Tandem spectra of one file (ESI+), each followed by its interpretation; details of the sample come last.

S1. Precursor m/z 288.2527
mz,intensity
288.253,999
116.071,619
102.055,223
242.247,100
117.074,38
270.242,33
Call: Losses from the precursor: CH2O2 to 242.247. Tentatively 2-(dodecylamino)-3-hydroxybutanoic acid, CCCCCCCCCCCCNC(C(=O)O)C(C)O or a related isomer (C16H33NO3, [M+H]+). (p = 0.58). RT 4.7 min.
Possible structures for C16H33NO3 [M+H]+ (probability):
- 2-(dodecylamino)-3-hydroxybutanoic acid, CCCCCCCCCCCCNC(C(=O)O)C(C)O (0.58)
- something else (0.42)

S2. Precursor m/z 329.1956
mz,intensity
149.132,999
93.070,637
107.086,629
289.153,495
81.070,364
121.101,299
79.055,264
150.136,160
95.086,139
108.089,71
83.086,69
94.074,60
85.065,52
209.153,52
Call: Losses from the precursor: C6H12O6 to 149.132. Ion formula probably C17H29O6+. (p = 0.69). RT 4.8 min.

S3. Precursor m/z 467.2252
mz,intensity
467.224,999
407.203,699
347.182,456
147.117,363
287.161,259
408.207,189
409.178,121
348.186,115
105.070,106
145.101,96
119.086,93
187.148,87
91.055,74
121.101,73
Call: Losses from the precursor: C2H4O2 to 407.203, C6H12O6 to 287.161. Ion C22H36NaO9+, likely [M+Na]+ of C22H36O9; structure open. (p = 0.84). RT 4.7 min.

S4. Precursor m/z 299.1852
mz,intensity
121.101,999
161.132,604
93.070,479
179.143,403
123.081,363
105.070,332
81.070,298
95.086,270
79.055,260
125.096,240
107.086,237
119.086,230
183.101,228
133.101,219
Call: Fragment formulas: 161.132 C12H17+, 121.101 C9H13+. Ion C16H27O5+, likely [M+H]+ of C16H26O5; structure open. (p = 0.74). RT 4.4 min.

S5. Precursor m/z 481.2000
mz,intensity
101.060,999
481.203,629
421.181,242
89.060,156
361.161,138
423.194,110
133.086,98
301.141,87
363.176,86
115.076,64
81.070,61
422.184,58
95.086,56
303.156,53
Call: Losses from the precursor: C2H4O2 to 421.181. Ion C22H34NaO10+, likely [M+Na]+ of C22H34O10; structure open. This ion alone may not settle the call. (p = 0.86). RT 4.5 min.

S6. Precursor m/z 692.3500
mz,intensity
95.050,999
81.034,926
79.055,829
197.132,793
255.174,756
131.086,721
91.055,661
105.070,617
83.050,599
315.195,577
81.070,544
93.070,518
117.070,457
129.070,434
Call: Ion formula probably C32H54NO15+. (p = 0.52). RT 4.7 min.

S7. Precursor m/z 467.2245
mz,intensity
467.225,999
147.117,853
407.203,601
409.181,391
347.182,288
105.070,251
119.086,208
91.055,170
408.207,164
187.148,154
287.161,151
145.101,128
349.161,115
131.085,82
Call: Losses from the precursor: C2H4O2 to 407.203, C6H12O6 to 287.161. Fragment formulas: 409.181 C19H30NaO8+, 147.117 C11H15+. Ion C22H36NaO9+, likely [M+Na]+ of C22H36O9; structure open. (p = 0.83). RT 4.6 min.

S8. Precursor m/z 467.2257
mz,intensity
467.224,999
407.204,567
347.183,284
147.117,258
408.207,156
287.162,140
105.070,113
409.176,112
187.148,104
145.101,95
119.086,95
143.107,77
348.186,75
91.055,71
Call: Losses from the precursor: C2H4O2 to 407.204, C6H12O6 to 287.162. Fragments: 287.162 C16H24NaO3+, 147.117 C11H15+. Ion C22H36NaO9+, likely [M+Na]+ of C22H36O9; structure open. (p = 0.83). RT 4.5 min.

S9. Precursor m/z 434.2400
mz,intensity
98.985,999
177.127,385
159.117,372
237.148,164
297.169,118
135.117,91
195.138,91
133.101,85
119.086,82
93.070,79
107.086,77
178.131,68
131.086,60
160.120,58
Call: Fragment formulas: 177.127 C12H17O+, 159.117 C12H15+. Ion C20H36NO9+, likely [M+NH4]+ of C20H32O9; structure open. (p = 0.94). RT 4.5 min.

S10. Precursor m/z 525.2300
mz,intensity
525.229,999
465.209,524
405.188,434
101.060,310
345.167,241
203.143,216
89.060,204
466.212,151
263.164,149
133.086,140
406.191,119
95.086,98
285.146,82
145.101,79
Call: Losses from the precursor: C2H4O2 to 465.209, C6H12O6 to 345.167. Ion C24H38NaO11+, likely [M+Na]+ of C24H38O11; structure open. (p = 0.74). RT 4.6 min.

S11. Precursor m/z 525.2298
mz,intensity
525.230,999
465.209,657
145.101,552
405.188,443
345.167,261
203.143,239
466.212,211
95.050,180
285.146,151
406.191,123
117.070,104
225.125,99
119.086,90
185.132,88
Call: Losses from the precursor: C2H4O2 to 465.209, C6H12O6 to 345.167. Main product ions: 345.167 C18H26NaO5+, 285.146 C16H22NaO3+, 225.125 C14H18NaO+, 145.101 C11H13+, 117.070 C9H9+, 95.050 C6H7O+. Ion C24H38NaO11+, likely [M+Na]+ of C24H38O11; structure open. (p = 0.76). RT 4.5 min.

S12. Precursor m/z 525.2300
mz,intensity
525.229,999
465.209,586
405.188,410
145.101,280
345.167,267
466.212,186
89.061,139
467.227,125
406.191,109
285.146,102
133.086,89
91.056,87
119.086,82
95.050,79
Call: Losses from the precursor: C2H4O2 to 465.209, C6H12O6 to 345.167. Ion C24H38NaO11+, likely [M+Na]+ of C24H38O11; structure open. (p = 0.76). RT 4.3 min.

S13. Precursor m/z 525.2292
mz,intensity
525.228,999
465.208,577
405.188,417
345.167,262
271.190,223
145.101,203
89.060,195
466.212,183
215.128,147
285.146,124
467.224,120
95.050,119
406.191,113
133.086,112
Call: Losses from the precursor: C2H4O2 to 465.208, C6H12O6 to 345.167. Ion C24H38NaO11+, likely [M+Na]+ of C24H38O11; structure open. (p = 0.75). RT 4.4 min.

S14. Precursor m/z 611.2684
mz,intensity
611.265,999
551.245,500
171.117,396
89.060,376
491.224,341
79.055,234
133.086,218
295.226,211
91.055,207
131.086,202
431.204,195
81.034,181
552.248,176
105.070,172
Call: Losses from the precursor: C2H4O2 to 551.245, C6H12O6 to 431.204. Peaks explained: 431.204 C22H32NaO7+, 131.086 C10H11+, 91.055 C7H7+, 89.060 C4H9O2+, 81.034 C5H5O+, 79.055 C6H7+. Ion formula probably C28H44NaO13+. (p = 0.59). RT 4.4 min.

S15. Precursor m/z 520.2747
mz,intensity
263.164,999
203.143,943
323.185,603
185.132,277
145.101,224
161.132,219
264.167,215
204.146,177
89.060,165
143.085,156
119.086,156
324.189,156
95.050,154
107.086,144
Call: Ion C24H42NO11+, likely [M+NH4]+ of C24H38O11; structure open. This scan alone may not settle the call. (p = 0.86). RT 4.6 min.

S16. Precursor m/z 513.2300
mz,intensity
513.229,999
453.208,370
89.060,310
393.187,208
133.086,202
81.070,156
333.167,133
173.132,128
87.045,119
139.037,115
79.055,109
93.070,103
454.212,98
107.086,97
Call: Losses from the precursor: C2H4O2 to 453.208, C6H12O6 to 333.167. Ion C23H38NaO11+, likely [M+Na]+ of C23H38O11; structure open. (p = 0.81). RT 4.3 min.

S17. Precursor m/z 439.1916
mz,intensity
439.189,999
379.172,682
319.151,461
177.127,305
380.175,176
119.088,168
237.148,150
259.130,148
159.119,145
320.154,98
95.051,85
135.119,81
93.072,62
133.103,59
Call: Losses from the precursor: C2H4O2 to 379.172, C6H12O6 to 259.130. Small ions: 135.119 C10H15+. RT 4.3 min.

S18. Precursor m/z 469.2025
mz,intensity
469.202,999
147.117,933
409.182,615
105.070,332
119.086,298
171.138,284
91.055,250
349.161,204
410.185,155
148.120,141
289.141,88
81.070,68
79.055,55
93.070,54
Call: Losses from the precursor: C2H4O2 to 409.182. Ion C21H34NaO10+, likely [M+Na]+ of C21H34O10; structure open. This ion alone may not settle the call. (p = 0.81). RT 4.6 min.

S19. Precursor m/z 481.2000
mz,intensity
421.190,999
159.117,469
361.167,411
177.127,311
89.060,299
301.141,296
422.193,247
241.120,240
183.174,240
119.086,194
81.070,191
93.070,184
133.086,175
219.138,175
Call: Ion C22H34NaO10+, likely [M+Na]+ of C22H34O10; structure open. This ion alone may not settle the call. (p = 0.80). RT 4.7 min.

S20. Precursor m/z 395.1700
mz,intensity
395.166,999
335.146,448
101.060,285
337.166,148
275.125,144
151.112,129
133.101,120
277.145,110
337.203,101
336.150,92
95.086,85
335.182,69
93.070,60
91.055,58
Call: Ion C18H28NaO8+, likely [M+Na]+ of C18H28O8; structure open. This scan alone may not settle the call. (p = 0.87). RT 4.4 min.

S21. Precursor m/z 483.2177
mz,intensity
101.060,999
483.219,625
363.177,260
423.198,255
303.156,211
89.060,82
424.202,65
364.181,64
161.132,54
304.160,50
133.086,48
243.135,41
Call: Losses from the precursor: C2H4O2 to 423.198, C6H12O6 to 303.156. Ion C22H36NaO10+, likely [M+Na]+ of C22H36O10; structure open. (p = 0.82). RT 4.4 min.

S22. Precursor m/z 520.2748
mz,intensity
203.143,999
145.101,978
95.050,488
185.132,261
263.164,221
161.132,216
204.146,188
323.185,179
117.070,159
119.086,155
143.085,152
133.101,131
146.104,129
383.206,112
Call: Ion formula probably C24H42NO11+. This ion alone may not settle the call. (p = 0.58). RT 4.5 min.

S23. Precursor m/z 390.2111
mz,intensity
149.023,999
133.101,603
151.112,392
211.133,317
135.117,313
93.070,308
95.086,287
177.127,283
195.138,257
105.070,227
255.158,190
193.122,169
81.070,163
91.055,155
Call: Peaks explained: 211.133 C12H19O3+, 151.112 C10H15O+, 149.023 C8H5O3+, 135.117 C10H15+, 95.086 C7H11+, 93.070 C7H9+. Ion C18H32NO8+, likely [M+NH4]+ of C18H28O8; structure open. (p = 0.83). RT 4.4 min.

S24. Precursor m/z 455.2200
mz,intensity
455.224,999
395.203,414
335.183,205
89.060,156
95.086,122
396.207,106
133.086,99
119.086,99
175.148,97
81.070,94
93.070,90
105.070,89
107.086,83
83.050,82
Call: Losses from the precursor: C2H4O2 to 395.203. Ion C21H36NaO9+, likely [M+Na]+ of C21H36O9; structure open. This ion alone may not settle the call. (p = 0.76). RT 4.5 min.

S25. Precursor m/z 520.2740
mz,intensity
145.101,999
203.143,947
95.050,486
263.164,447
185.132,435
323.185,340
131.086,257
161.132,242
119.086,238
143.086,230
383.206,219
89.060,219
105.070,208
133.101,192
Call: Ion C24H42NO11+, likely [M+NH4]+ of C24H38O11; structure open. This scan alone may not settle the call. (p = 0.83). RT 4.4 min.

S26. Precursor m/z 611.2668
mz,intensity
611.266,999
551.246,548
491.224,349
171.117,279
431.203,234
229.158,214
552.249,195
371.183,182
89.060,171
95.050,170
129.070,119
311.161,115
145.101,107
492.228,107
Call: Losses from the precursor: C2H4O2 to 551.246, C6H12O6 to 431.203. Fragments: 431.203 C22H32NaO7+, 371.183 C20H28NaO5+, 95.050 C6H7O+, 89.060 C4H9O2+. Ion formula probably C28H44NaO13+. (p = 0.59). RT 4.7 min.

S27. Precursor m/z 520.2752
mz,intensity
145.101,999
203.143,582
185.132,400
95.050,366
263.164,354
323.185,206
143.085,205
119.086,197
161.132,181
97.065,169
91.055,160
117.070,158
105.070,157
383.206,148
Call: Ion C24H42NO11+, likely [M+NH4]+ of C24H38O11; structure open. This scan alone may not settle the call. (p = 0.87). RT 4.3 min.

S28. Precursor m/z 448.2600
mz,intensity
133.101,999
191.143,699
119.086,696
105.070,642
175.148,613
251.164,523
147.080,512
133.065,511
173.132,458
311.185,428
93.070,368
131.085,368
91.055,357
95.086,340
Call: No confident match or formula. RT 4.4 min.

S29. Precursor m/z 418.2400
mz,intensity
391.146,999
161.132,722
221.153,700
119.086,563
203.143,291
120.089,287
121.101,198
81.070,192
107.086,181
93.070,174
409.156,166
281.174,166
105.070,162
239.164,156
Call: Fragments: 221.153 C14H21O2+, 161.132 C12H17+, 119.086 C9H11+. Ion C20H36NO8+, likely [M+NH4]+ of C20H32O8; structure open. (p = 0.94). RT 4.8 min.

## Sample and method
Sample origin: Homo sapiens
MS platform: Q Exactive
Preparation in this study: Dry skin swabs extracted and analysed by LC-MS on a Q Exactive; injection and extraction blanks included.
This injection: material: skin swab, left hip (dry swab); time: 6 days since placement; clinical group: post rupture
Project: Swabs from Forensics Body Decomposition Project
Tags: Corpse, Swab, Decomposition
